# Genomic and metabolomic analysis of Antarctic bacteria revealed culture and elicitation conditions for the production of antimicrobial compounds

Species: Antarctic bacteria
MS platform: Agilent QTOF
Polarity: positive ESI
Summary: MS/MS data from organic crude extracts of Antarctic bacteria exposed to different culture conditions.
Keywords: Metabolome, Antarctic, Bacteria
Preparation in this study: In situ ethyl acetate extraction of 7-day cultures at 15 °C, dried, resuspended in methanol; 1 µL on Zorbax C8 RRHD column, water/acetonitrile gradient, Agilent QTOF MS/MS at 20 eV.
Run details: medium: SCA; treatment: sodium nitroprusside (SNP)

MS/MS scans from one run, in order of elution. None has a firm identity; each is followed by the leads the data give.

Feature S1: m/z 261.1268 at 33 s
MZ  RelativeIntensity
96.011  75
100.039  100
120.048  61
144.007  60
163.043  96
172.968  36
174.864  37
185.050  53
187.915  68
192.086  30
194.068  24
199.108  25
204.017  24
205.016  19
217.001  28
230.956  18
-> Fragments with one fitting formula: 100.039 C4H6NO2+. Ranked ion formulas (unconfirmed): C11H21N2O3S+ (score 0.08, explains 46%). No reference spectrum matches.

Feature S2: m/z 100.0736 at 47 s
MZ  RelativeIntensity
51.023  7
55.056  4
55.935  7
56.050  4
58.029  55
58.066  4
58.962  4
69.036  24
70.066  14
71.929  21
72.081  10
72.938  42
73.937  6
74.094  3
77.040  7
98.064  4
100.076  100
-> Fragments with one fitting formula: 58.066 C3H8N+, 56.050 C3H6N+. No confident formula. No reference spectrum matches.

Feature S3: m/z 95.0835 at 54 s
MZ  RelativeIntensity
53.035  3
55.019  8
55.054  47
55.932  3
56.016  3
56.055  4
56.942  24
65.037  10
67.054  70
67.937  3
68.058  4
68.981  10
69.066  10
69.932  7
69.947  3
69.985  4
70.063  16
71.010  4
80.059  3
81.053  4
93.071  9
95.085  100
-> Best ion formula, uncertain: C7H11+. Estimated probability 0.90.
Peak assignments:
  55.054 C4H7+ (loss of C3H4)
  65.037 C5H5+ (loss of C2H6)
  67.054 C5H7+ (loss of C2H4)
  95.085 precursor

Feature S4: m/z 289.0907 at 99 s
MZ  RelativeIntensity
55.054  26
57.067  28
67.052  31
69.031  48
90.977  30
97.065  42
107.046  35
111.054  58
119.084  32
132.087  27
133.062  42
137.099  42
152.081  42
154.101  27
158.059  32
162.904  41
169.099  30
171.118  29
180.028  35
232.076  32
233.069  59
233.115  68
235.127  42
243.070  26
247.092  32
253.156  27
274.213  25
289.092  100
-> Fragments with one fitting formula: 55.054 C4H7+. No confident formula. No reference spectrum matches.

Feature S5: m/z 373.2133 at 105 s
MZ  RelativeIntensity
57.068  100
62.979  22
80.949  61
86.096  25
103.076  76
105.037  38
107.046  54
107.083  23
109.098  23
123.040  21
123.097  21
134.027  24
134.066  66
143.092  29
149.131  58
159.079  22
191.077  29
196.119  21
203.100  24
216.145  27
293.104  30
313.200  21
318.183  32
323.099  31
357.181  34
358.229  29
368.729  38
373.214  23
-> Fragments with one fitting formula: 86.096 C5H12N+, 57.068 C4H9+. No confident formula. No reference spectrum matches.

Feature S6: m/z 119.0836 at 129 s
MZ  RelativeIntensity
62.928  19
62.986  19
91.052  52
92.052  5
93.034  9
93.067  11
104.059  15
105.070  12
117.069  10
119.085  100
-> Precursor loses C2H4 to 91.052. No confident formula. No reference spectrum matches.

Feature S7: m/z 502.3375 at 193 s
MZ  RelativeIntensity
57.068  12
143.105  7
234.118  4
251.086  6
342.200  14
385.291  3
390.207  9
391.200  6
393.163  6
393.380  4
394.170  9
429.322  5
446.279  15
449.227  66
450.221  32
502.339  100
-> Precursor loses C4H8 to 446.279. Fragments with one fitting formula: 57.068 C4H9+. No confident formula. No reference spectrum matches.
